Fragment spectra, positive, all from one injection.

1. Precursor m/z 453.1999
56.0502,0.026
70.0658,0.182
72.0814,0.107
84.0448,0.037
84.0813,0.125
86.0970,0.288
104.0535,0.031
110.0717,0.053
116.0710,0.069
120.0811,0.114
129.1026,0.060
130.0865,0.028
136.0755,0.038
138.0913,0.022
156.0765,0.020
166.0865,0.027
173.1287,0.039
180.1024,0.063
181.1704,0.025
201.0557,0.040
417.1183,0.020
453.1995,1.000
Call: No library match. Formula: undetermined. Small ions: 173.1287 C8H17N2O2+, 156.0765 C6H10N3O2+, 138.0913 C8H12NO+, 130.0865 C6H12NO2+, 129.1026 C6H13N2O+, 120.0811 C8H10N+, 116.0710 C5H10NO2+, 110.0717 C5H8N3+, 86.0970 C5H12N+, 84.0813 C5H10N+, 84.0448 C4H6NO+, 72.0814 C4H10N+. Commonly read as 120.0811 (phenylalanine immonium), 110.0717 (histidine immonium), 86.0970 (leucine or isoleucine immonium), though other structures fit. RT 2.8 min.

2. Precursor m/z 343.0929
70.0659,0.151 C4H8N+
72.0817,0.069
84.0813,0.080
86.0971,0.179
116.0708,0.034
120.0809,0.101 C8H10N+
124.0759,0.035
136.0760,0.166 C8H10NO+
146.0600,0.185 C9H8NO+
162.0547,0.034
172.0396,0.093 C10H6NO2+
180.1019,0.066
184.0971,0.055
190.0502,0.031
283.0606,0.033
307.0711,0.474 C17H11N2O4+ (loss of 2 H2O)
325.0820,1.000 C17H13N2O5+ (loss of H2O)
343.0924,0.545 precursor
Call: Composition C17H15N2O6+; not identified further. A better scan would help confirm this. (p = 0.92). RT 2.8 min.

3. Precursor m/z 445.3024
70.0658,0.390 C4H8N+
72.0815,0.517 C4H10N+
74.0607,0.083 C3H8NO+
84.0449,0.102 C4H6NO+
84.0814,0.261 C5H10N+
86.0970,1.000 C5H12N+
110.0717,0.099 C5H8N3+
116.0710,0.161 C5H10NO2+
120.0810,0.191 C8H10N+
124.0759,0.077 C7H10NO+
129.1024,0.117 C6H13N2O+
130.0867,0.077 C6H12NO2+
170.0842,0.191 C11H10N2+•
173.1291,0.177 C8H17N2O2+
180.1022,0.094 C10H14NO2+
185.0950,0.765 C11H11N3+•
187.1443,0.173 C9H19N2O2+
197.1289,0.085 C10H17N2O2+
201.1232,0.130 C9H17N2O3+
202.0737,0.484 C11H10N2O2+•
215.1388,0.091 C10H19N2O3+
231.1697,0.086 C11H23N2O3+
Call: Likely formula C21H40N4O6 ([M+H]+, ion C21H41N4O6+). A better scan would help confirm this. (p = 0.84). RT 2.8 min.

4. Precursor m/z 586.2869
60.0451,0.068 C2H6NO+
70.0659,0.460 C4H8N+
72.0815,0.327 C4H10N+
74.0606,0.092 C3H8NO+
84.0450,0.099 C4H6NO+
84.0814,0.179 C5H10N+
86.0970,1.000 C5H12N+
110.0717,0.142 C5H8N3+
116.0711,0.093 C5H10NO2+
120.0809,0.217 C8H10N+
129.1025,0.125 C6H13N2O+
132.1016,0.076 C6H14NO2+
136.0758,0.391 C8H10NO+
166.0867,0.082 C9H12NO2+
173.1286,0.144 C8H17N2O2+
180.1021,0.274 C10H14NO2+
193.0976,0.066 C10H13N2O2+
201.1237,0.110 C9H17N2O3+
215.1396,0.107 C10H19N2O3+
221.0926,0.169 C11H13N2O3+
290.1138,0.143 C14H16N3O4+
308.1246,0.138 C14H18N3O5+
Call: Tentative composition C29H40N5O8+. (p = 0.56). RT 3.0 min.

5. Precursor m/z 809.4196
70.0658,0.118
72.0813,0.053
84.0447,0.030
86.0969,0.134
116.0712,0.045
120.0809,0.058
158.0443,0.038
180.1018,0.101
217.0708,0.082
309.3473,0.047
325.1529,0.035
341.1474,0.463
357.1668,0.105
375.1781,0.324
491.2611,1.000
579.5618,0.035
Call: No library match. Formula: undetermined. Small ions: 120.0809 C8H10N+, 86.0969 C5H12N+, 72.0813 C4H10N+, 70.0658 C4H8N+. RT 3.2 min.

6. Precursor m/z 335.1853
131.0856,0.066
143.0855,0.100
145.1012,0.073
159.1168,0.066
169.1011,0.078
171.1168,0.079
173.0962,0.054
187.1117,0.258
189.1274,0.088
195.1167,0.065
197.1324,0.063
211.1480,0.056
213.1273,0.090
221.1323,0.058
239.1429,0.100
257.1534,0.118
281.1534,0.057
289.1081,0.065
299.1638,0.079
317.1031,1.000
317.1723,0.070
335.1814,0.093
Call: Likely formula C19H26O5 ([M+H]+, ion C19H27O5+). Some main peaks are unassigned, so the spectrum may be mixed. RT 3.0 min.

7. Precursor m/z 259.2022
69.0705,0.052 C5H9+
70.0658,0.055 C4H8N+
84.0813,0.107 C5H10N+
86.0970,1.000 C5H12N+
116.0709,0.076 C5H10NO2+
117.0743,0.035
146.1176,0.312 C7H16NO2+
259.2022,0.040 precursor
Call: [M+H]+ of C13H26N2O3; a weak lead is Leu-leu-ome, COC(=O)C(CC(C)C)NC(=O)C(N)CC(C)C or something close to it. (p = 0.51). RT 2.8 min.
Possible structures for C13H26N2O3 [M+H]+ (probability): 0.51 Leu-leu-ome, COC(=O)C(CC(C)C)NC(=O)C(N)CC(C)C; 0.49 something else

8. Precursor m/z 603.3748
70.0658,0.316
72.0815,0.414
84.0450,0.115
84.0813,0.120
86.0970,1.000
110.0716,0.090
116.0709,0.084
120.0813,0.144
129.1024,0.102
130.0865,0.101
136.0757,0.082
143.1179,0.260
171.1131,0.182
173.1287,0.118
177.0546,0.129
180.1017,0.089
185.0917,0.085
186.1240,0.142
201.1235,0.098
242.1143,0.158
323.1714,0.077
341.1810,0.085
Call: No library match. Formula: undetermined. Small ions: 173.1287 C8H17N2O2+, 171.1131 C8H15N2O2+, 143.1179 C7H15N2O+, 136.0757 C8H10NO+, 130.0865 C6H12NO2+, 129.1024 C6H13N2O+, 120.0813 C8H10N+, 116.0709 C5H10NO2+, 110.0716 C5H8N3+, 86.0970 C5H12N+, 84.0813 C5H10N+, 84.0450 C4H6NO+, 72.0815 C4H10N+. Commonly read as 86.0970 (leucine or isoleucine immonium), though other structures fit. RT 2.9 min.

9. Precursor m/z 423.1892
70.0659,0.201 C4H8N+
72.0815,0.121 C4H10N+
84.0451,0.030 C4H6NO+
84.0814,0.099 C5H10N+
86.0970,0.341 C5H12N+
110.0719,0.041
116.0709,0.074 C5H10NO2+
120.0810,0.168 C8H10N+
129.1027,0.046 C6H13N2O+
130.0655,0.030 C9H8N+
136.0764,0.028 C8H10NO+
138.0916,0.027 C8H12NO+
159.0921,0.054 C10H11N2+
169.0767,0.029 C11H9N2+
175.0868,0.073 C10H11N2O+
185.1657,0.031 C10H21N2O+
203.0822,0.030 C11H11N2O2+
280.1091,0.067
306.1604,0.045 C19H23NaO2+•
310.1738,0.094
405.0878,0.065
423.1903,1.000 precursor
Call: Likely formula C22H28N2O5 ([M+Na]+, ion C22H28N2NaO5+). This ion alone may not settle the call. (p = 0.84). RT 2.8 min.

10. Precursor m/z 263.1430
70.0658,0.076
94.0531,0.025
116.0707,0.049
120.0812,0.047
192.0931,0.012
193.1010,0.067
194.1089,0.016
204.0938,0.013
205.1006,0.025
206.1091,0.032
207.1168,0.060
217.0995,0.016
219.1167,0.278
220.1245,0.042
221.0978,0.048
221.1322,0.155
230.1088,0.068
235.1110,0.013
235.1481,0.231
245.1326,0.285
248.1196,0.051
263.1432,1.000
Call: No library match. Formula candidates: C11H23N2O3S+, score 0.14. Mass differences fit H2O to 245.1326, CO to 235.1481, C2H2O to 221.1322. Small ions: 116.0707 C5H10NO2+. RT 3.0 min.

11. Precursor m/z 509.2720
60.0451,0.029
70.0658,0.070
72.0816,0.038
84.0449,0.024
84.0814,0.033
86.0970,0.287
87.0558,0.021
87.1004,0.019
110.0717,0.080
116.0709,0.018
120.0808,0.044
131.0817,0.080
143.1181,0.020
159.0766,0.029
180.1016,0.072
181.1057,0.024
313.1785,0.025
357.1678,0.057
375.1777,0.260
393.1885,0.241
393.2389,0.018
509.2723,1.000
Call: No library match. Formula candidates: C23H37N6O7+, score 0.30. Small ions: 159.0766 C6H11N2O3+, 143.1181 C7H15N2O+, 131.0817 C5H11N2O2+, 120.0808 C8H10N+, 116.0709 C5H10NO2+, 110.0717 C5H8N3+, 87.0558 C3H7N2O+, 86.0970 C5H12N+, 84.0814 C5H10N+, 84.0449 C4H6NO+, 70.0658 C4H8N+. Commonly read as 120.0808 (phenylalanine immonium), 110.0717 (histidine immonium), 86.0970 (leucine or isoleucine immonium), though other structures fit. RT 3.0 min.

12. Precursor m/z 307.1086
70.0659,0.046 C4H8N+
84.0814,0.058
86.0971,0.061
122.0967,0.052
124.0760,0.046
126.0917,0.037
136.0755,0.053 C8H10NO+
138.0915,0.131
152.0706,0.062 C8H10NO2+
164.0706,0.413 C9H10NO2+
180.1025,0.036
182.0810,0.114
182.1178,0.075
261.1026,0.042 C17H13N2O+ (loss of CH2O2)
289.0973,1.000 C18H13N2O2+ (loss of H2O)
307.1079,0.584 precursor
Call: Tentative composition C18H15N2O3+. A better scan would help confirm this. (p = 0.79). RT 2.8 min.

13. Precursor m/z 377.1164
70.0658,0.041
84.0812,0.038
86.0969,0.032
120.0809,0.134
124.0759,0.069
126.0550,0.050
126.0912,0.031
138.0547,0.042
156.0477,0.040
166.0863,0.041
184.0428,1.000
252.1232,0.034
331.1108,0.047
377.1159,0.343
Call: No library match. Formula candidates: C18H21N2O5S+, score 0.88. If right, neutral C18H20N2O5S, [M+H]+. Assuming C18H21N2O5S+: fragment formulas: 331.1108 C17H19N2O3S+, 184.0428 C8H10NO2S+, 166.0863 C9H12NO2+, 156.0477 C7H10NOS+, 138.0547 C7H8NO2+, 126.0550 C6H8NO2+, 124.0759 C7H10NO+, 120.0809 C8H10N+, 70.0658 C4H8N+. RT 3.2 min.

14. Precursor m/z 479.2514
70.0658,0.481 C4H8N+
72.0815,0.311 C4H10N+
84.0450,0.092 C4H6NO+
84.0813,0.219 C5H10N+
86.0970,1.000 C5H12N+
102.0556,0.094 C4H8NO2+
110.0716,0.104 C5H8N3+
116.0708,0.129 C5H10NO2+
120.0812,0.465 C8H10N+
129.1022,0.086 C6H13N2O+
136.0761,0.164 C8H10NO+
166.0866,0.096 C9H12NO2+
180.1023,0.170 C10H14NO2+
201.0869,0.105 C8H13N2O4+
205.0973,0.128 C11H13N2O2+
222.1239,0.438 C11H16N3O2+
247.1076,0.523 C13H15N2O3+
279.1713,0.096 C15H23N2O3+
289.1180,0.125 C15H17N2O4+
337.1389,0.516 C16H21N2O6+
347.2070,0.164
479.2544,0.208 precursor
Call: Likely formula C23H34N4O7 ([M+H]+, ion C23H35N4O7+). (p = 0.90). RT 2.8 min.

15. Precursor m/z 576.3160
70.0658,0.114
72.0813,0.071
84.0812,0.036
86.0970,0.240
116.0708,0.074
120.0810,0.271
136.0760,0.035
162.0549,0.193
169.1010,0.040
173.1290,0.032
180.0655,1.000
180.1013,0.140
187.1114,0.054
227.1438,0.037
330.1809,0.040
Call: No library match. Formula: undetermined. Small ions: 120.0810 C8H10N+, 116.0708 C5H10NO2+, 86.0970 C5H12N+, 72.0813 C4H10N+, 70.0658 C4H8N+. Commonly read as 120.0810 (phenylalanine immonium), 86.0970 (leucine or isoleucine immonium), though other structures fit. RT 3.2 min.

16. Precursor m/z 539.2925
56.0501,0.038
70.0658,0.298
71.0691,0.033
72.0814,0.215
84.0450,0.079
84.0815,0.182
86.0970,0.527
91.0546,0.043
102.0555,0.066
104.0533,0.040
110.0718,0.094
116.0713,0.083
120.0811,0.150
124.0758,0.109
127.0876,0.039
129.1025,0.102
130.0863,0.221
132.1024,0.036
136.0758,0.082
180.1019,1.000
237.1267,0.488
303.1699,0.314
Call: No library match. Formula candidates: C22H43N4O11+, score 0.09. Small ions: 136.0758 C8H10NO+, 130.0863 C6H12NO2+, 129.1025 C6H13N2O+, 124.0758 C7H10NO+, 120.0811 C8H10N+, 116.0713 C5H10NO2+, 110.0718 C5H8N3+, 102.0555 C4H8NO2+, 86.0970 C5H12N+, 84.0815 C5H10N+, 84.0450 C4H6NO+, 72.0814 C4H10N+, 70.0658 C4H8N+. Commonly read as 86.0970 (leucine or isoleucine immonium), 84.0815 (lysine or pipecolate immonium), 70.0658 (proline immonium), though other structures fit. RT 2.8 min.

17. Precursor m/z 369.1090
56.0502,0.045 C3H6N+
70.0658,0.244 C4H8N+
72.0813,0.144
84.0448,0.054 C4H6NO+
84.0812,0.229 C5H10N+
86.0970,0.369
87.1001,0.033
95.0606,0.034
104.0536,0.041
110.0716,0.070
116.0708,0.097 C5H10NO2+
120.0809,0.170 C8H10N+
124.0756,0.055 C7H10NO+
126.0916,0.045
129.1028,0.047
130.0859,0.043
160.0425,0.115
166.0865,0.072 C9H12NO2+
180.1015,0.047
333.0865,0.429 C19H13N2O4+ (loss of 2 H2O)
351.0976,0.929 C19H15N2O5+ (loss of H2O)
369.1078,1.000 precursor
Call: Tentative composition C19H17N2O6+. (p = 0.65). RT 2.8 min.
Possible structures for C19H16N2O6 [M+H]+ (probability): 0.45 CCc1cc(-c2n[nH]c(C(=O)O)c2-c2ccc3c(c2)OCO3)c(O)cc1O; 0.55 something else

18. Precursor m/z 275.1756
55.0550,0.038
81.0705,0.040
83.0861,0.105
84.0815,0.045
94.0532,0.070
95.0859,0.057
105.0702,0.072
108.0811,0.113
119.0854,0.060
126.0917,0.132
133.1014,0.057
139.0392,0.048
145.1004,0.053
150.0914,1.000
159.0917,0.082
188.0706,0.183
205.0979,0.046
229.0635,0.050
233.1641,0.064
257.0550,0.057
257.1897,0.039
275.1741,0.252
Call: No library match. Formula candidates: C16H23N2O2+, score 0.48. Small ions: 159.0917 C10H11N2+, 150.0914 C9H12NO+, 133.1014 C10H13+, 126.0917 C7H12NO+, 119.0854 C9H11+, 108.0811 C7H10N+, 105.0702 C8H9+, 95.0859 C7H11+, 83.0861 C6H11+. RT 3.3 min.

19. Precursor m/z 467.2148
70.0658,0.102 C4H8N+
72.0813,0.056 C4H10N+
84.0814,0.047 C5H10N+
86.0969,0.183 C5H12N+
89.0601,0.038
110.0717,0.052
116.0709,0.033 C5H10NO2+
120.0810,0.075 C8H10N+
143.0857,0.028 C11H11+
145.1014,0.026 C11H13+
156.0779,0.033 C9H11NNa+
169.1017,0.053 C13H13+
180.0661,0.046 C9H10NO3+
180.1025,0.060 C10H14NO2+
185.0735,0.031
185.0963,0.026 C13H13O+
187.1118,0.062 C13H15O+
227.1441,0.032 C16H19O+
297.1497,0.031 C19H21O3+
342.1553,0.035 C17H23N2NaO4+•
449.0850,0.025
467.2157,1.000 precursor
Call: [M+Na]+ of C24H32N2O6; best candidate, uncertain: JBIR-94, COc1cc(CCC(=O)NCCCCNC(=O)CCc2ccc(O)c(OC)c2)ccc1O. This ion alone may not settle the call. (p = 0.60). RT 3.1 min.

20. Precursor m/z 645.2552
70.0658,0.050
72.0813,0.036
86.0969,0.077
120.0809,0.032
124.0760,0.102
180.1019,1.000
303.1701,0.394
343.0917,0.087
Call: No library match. Formula candidates: C34H37N4O9+, score 0.11. Small ions: 124.0760 C7H10NO+, 86.0969 C5H12N+. RT 3.1 min.

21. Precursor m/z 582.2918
56.0502,0.103 C3H6N+
70.0659,0.439 C4H8N+
72.0816,0.287 C4H10N+
74.0608,0.157 C3H8NO+
84.0449,0.200 C4H6NO+
84.0815,0.177 C5H10N+
86.0970,0.926 C5H12N+
116.0710,0.205 C5H10NO2+
120.0810,0.182 C8H10N+
129.0670,0.102 C5H9N2O2+
129.1024,0.136 C6H13N2O+
136.0760,1.000 C8H10NO+
159.0921,0.102 C10H11N2+
180.1021,0.473 C10H14NO2+
188.0708,0.524 C11H10NO2+
205.0970,0.437 C11H13N2O2+
245.0922,0.124 C13H13N2O3+
249.1603,0.435 C14H21N2O2+
277.1547,0.224 C15H21N2O3+
288.1352,0.150 C15H18N3O3+
303.1703,0.170 C17H23N2O3+
306.1446,0.755 C15H20N3O4+
Call: Likely formula C30H39N5O7 ([M+H]+, ion C30H40N5O7+). (p = 0.90). RT 3.0 min.
Possible structures for C30H39N5O7 [M+H]+ (probability): 0.09 CCC(C)C(NC(=O)C(N)Cc1ccc(O)cc1)C(=O)NC(C(=O)NC(Cc1c[nH]c2ccccc12)C(=O)O)C(C)O (in silico); 0.06 CC(C)CC(NC(=O)C(N)Cc1ccc(O)cc1)C(=O)NC(C(=O)NC(Cc1c[nH]c2ccccc12)C(=O)O)C(C)O (in silico); 0.85 something else

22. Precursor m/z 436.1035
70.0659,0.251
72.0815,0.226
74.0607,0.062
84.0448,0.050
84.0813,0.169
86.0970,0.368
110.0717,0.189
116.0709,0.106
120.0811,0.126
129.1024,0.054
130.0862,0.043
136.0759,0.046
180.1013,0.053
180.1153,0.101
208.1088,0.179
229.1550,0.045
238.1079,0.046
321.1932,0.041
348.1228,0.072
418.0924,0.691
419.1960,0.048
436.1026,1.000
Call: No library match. Formula: undetermined. Small ions: 136.0759 C8H10NO+, 130.0862 C6H12NO2+, 129.1024 C6H13N2O+, 120.0811 C8H10N+, 116.0709 C5H10NO2+, 110.0717 C5H8N3+, 86.0970 C5H12N+, 84.0813 C5H10N+, 84.0448 C4H6NO+, 74.0607 C3H8NO+. Commonly read as 120.0811 (phenylalanine immonium), 110.0717 (histidine immonium), 86.0970 (leucine or isoleucine immonium), though other structures fit. RT 2.8 min.

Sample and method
Source: Homo sapiens
Mass spectrometer: Q Exactive
Time: visit T1
Method: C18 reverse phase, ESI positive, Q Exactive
Treatment: anti-inflammatory diet
Material: feces
Clinical group: rheumatoid arthritis
Extract: methanol-water (1:1)
Title: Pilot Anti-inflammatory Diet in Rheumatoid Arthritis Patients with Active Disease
Tags: rheumatoid arthritis, diet
Repository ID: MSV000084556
